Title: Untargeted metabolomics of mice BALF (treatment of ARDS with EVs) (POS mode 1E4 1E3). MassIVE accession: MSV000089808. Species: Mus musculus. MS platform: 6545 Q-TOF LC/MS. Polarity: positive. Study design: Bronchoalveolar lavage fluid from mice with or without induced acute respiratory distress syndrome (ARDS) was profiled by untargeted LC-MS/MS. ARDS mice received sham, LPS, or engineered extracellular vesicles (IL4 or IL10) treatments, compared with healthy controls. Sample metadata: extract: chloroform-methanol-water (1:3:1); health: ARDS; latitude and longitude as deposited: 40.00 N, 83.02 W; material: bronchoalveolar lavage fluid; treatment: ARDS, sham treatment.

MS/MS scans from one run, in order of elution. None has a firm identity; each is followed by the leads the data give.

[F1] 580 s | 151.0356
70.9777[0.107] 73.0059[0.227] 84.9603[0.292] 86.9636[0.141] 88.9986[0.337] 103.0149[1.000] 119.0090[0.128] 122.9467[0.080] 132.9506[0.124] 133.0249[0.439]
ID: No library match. No formula scored well. Neutral losses: H2O to 133.0249, CH4O to 119.0090.

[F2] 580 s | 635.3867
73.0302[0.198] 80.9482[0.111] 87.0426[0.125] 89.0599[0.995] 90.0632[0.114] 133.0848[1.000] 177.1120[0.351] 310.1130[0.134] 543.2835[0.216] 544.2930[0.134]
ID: The ion is C28H59O15+. This scan alone may not settle the call.

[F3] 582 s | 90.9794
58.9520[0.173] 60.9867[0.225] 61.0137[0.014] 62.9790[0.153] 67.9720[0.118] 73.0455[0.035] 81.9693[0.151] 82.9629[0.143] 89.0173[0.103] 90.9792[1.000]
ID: Likely inorganic or metal-containing ion. (p = 0.65)

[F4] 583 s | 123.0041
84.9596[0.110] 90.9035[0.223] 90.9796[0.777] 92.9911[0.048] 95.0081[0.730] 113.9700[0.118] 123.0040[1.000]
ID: Likely inorganic or metal-containing ion. (p = 0.80)

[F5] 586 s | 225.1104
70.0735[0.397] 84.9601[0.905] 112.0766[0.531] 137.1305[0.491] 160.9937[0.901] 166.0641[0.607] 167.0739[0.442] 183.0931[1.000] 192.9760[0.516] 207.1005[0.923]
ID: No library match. No formula scored well.

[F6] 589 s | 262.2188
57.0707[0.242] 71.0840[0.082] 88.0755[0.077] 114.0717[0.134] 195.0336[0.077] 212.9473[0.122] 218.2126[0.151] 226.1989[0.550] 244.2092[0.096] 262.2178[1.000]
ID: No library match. No formula scored well.

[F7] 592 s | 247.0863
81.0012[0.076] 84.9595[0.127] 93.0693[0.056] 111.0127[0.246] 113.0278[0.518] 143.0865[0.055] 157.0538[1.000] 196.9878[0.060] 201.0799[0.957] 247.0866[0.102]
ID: Likely calcium adduct ion: CaC9H19O5+. (p = 0.79)

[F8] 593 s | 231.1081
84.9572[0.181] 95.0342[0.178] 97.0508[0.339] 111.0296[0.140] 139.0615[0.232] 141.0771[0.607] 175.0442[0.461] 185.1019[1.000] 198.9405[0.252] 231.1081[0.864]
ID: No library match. No formula scored well. Neutral losses: CH2O2 to 185.1019, C4H8 to 175.0442.
